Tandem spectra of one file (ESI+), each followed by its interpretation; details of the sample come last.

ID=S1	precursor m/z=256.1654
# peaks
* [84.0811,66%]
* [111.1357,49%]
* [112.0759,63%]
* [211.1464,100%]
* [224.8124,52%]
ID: Ion formula C12H22N3O3+; adduct and structure open. A better scan would help confirm this. Some main peaks are unassigned, so the spectrum may be mixed. Retention 18.8 min. Collision energy 50.

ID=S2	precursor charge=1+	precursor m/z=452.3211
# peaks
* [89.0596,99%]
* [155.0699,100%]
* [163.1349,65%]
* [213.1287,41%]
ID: Ion formula C22H46NO8+; adduct and structure open. A better scan would help confirm this. Retention 18.9 min. Collision energy 50.
Fragment ions: 89.0596 = C4H9O2+; 155.0699 = C8H11O3+; 163.1349 = C11H17N+•

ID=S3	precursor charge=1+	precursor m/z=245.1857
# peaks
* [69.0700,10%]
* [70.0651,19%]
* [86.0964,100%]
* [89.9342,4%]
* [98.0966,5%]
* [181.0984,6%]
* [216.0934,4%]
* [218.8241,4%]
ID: [M+H]+ of C12H24N2O3; a weak lead is H-Leu-Ile-OH, CCC(C)C(NC(=O)C(N)CC(C)C)C(=O)O or something close to it. Class: Carboxylic acids and derivatives. Retention 18.8 min. Collision energy 50.
Fragment ions: 69.0700 = C5H9+ loss of C7H16N2O3; 70.0651 = C4H8N+ loss of C8H17NO3; 86.0964 = C5H12N+ loss of C7H13NO3; 98.0966 = C6H12N+ loss of C6H13NO3

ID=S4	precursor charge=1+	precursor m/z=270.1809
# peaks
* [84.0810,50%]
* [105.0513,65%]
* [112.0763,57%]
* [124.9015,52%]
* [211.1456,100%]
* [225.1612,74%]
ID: Ion formula C13H24N3O3+; adduct and structure open. A better scan would help confirm this. Retention 18.8 min. Collision energy 50.

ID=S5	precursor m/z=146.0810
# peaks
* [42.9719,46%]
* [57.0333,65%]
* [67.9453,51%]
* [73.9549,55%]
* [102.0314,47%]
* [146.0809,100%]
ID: Best ion formula, uncertain: C6H12NO3+. Retention 18.8 min. Collision energy 50.

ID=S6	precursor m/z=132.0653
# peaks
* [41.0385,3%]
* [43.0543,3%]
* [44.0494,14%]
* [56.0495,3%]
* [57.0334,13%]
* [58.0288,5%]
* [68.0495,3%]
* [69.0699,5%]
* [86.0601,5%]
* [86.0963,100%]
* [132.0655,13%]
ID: Ion formula C5H10NO3+; adduct and structure open. Some main peaks are unassigned, so the spectrum may be mixed. The spectrum may be mixed. Retention 18.8 min. Collision energy 50.

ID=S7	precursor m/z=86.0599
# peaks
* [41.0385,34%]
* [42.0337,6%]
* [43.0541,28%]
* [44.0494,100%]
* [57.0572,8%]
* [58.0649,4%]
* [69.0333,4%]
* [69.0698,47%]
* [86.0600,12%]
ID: C4H8NO+; most likely C4H7NO as [M+H]+. No structure assigned. The spectrum may be mixed. Retention 18.8 min. Collision energy 50.
Fragment ions: 41.0385 = C3H5+ loss of CH3NO; 42.0337 = C2H4N+ loss of C2H4O; 43.0541 = C3H7+ loss of HNCO; 44.0494 = C2H6N+ loss of C2H2O; 58.0649 = C3H8N+ loss of CO; 86.0600 = C4H8NO+ precursor
Structure candidates for C4H7NO [M+H]+, most likely first: 0.10 pyrrolidin-3-one, O=C1CCNC1; 0.03 2-methylazetidin-3-one, CC1NCC1=O; 0.87 none of these

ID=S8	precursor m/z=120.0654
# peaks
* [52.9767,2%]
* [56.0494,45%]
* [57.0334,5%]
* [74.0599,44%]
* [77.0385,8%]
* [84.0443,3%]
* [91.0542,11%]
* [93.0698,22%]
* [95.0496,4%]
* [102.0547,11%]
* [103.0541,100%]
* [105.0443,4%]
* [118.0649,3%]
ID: Ion formula C4H10NO3+; adduct and structure open. Retention 18.8 min. Collision energy 50.

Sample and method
Species: Escherichia coli
MS platform: Thermo Orbitrap Exploris 240
Strain: clinical isolate
Material: culture supernatant
Treatment: untreated growth control
Time: 4 h
Title: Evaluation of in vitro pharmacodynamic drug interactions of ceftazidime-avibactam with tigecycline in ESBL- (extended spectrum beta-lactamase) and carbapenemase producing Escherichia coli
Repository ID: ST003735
